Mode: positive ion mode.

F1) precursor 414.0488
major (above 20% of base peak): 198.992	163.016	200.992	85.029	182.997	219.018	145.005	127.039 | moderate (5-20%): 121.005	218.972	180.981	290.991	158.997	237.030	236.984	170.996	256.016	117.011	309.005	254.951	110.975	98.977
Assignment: Likely Sucralose, OCC1OC(OC2(CCl)OC(CCl)C(O)C2O)C(O)C(O)C1Cl or a close isomer (C12H19Cl3O8, [M+NH4]+). Likely class: Organooxygen compounds. Confidence 0.88. It comes off at 178 s.
Ranked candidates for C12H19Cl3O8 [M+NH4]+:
- Sucralose, OCC1OC(OC2(CCl)OC(CCl)C(O)C2O)C(O)C(O)C1Cl, p=0.19
- OCC1OC(CCl)(OC2OC(CCl)C(Cl)C(O)C2O)C(O)C1O, p=0.15
- OCC1(OC2OC(CCl)C(Cl)C(O)C2O)OC(CCl)C(O)C1O, p=0.15
- OC1C(CCl)OC(OC2(CCl)OC(CCl)C(O)C2O)C(O)C1O, p=0.10
- CC1(OC2OC(CO)C(Cl)C(O)C2O)OC(C(Cl)Cl)C(O)C1O, p=0.08
- other, p=0.33
Peak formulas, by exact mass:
- 85.029: C4H5O2+
- 98.977: C2H5Cl2+
- 117.011: C5H6ClO+
- 121.005: C4H6ClO2+
- 127.039: C6H7O3+
- 145.005: C6H6ClO2+
- 158.997: C4H9Cl2O2+
- 163.016: C6H8ClO3+
- 182.997: C6H9Cl2O2+
- 198.992: C6H9Cl2O3+
- 219.018: C6H13Cl2O4+
- 236.984: C6H12Cl3O3+
- 309.005: C9H16Cl3O5+

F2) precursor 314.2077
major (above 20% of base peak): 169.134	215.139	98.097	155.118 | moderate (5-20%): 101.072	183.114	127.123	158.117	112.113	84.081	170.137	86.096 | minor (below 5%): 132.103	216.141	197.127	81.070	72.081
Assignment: Low-mass fragments fit 127.123 C7H15N2+, 112.113 C7H14N+, 101.072 C4H9N2O+, 98.097 C6H12N+, 86.096 C5H12N+, 84.081 C5H10N+. Ranked ion formulas (unconfirmed): C15H28N3O4+ (89% of fragment height). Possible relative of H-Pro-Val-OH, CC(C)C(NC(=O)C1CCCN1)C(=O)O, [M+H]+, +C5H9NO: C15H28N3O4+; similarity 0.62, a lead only. It comes off at 188 s.

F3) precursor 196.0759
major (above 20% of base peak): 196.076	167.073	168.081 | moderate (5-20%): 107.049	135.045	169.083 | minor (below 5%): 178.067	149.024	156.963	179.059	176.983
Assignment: Likely formula C13H9NO ([M+H]+, ion C13H10NO+). Confidence 0.88. It comes off at 189 s.
Peak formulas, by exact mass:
- 107.049: C7H7O+ (loss of C6H3N)
- 167.073: C12H9N+•
- 168.081: C12H10N+ (loss of CO)
- 196.076: precursor

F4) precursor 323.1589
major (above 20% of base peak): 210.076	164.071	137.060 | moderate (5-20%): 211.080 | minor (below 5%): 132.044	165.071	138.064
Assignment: Ranked ion formulas (unconfirmed): C16H23N2O5+ (88% of fragment height). It comes off at 191 s.

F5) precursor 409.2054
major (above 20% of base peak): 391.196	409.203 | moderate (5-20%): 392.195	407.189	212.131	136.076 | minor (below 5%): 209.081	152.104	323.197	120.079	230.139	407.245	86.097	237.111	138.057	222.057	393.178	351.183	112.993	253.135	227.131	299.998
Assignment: Neutral losses: H2O to 391.196. Ranked ion formulas (unconfirmed): C20H27F2N4O3+ (77% of fragment height). It comes off at 191 s.

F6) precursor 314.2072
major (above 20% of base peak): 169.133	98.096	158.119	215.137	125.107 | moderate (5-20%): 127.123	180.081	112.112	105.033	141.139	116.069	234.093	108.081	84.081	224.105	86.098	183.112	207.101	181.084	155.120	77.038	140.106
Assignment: Ion formula probably C15H28N3O4+. The call may need more than this one scan. Confidence 0.63. It comes off at 193 s.
Ranked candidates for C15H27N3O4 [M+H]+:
- Val-Val-Pro, CC(C)C(N)C(=O)NC(C(=O)N1CCCC1C(=O)O)C(C)C, p=0.15
- other, p=0.85
Peak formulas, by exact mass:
- 77.038: C6H5+
- 84.081: C5H10N+
- 86.098: C5H12N+
- 98.096: C6H12N+
- 105.033: C7H5O+
- 108.081: C7H10N+
- 112.112: C7H14N+
- 125.107: C7H13N2+
- 127.123: C7H15N2+
- 140.106: C8H14NO+
- 141.139: C8H17N2+
- 158.119: C8H16NO2+
- 169.133: C9H17N2O+
- 207.101: C12H15O3+

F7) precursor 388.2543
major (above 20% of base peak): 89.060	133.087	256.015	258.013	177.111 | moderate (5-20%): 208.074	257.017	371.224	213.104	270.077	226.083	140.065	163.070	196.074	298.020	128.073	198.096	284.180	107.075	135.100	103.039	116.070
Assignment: Likely Octaethylene glycol, OCCOCCOCCOCCOCCOCCOCCOCCO (C16H34O9, [M+NH4]+). Confidence 0.81. It comes off at 201 s.
Ranked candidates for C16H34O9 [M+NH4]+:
- Octaethylene glycol, OCCOCCOCCOCCOCCOCCOCCOCCO, p=0.81
- other, p=0.19
Peak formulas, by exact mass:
- 89.060: C4H9O2+ from *CCOCCO
- 103.039: C4H7O3+
- 133.087: C6H13O3+ from *CCOCCOCCO
- 177.111: C8H17O4+ from *CCOCCOCCOCCO
- 198.096: C6H16NO6+

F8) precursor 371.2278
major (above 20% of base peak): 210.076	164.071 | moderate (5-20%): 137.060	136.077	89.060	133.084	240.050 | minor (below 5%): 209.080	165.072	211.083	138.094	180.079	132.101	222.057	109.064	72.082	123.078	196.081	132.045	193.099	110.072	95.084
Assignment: The ion is C16H35O9+. This scan alone may not settle the call. Some main peaks are unassigned, so the spectrum may be mixed. It comes off at 201 s.

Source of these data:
Sample origin: Homo sapiens
Mass spectrometer: maXis
Method: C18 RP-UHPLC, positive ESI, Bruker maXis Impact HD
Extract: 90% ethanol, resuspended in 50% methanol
Material: feces (swab extract)
Data set: feeding study
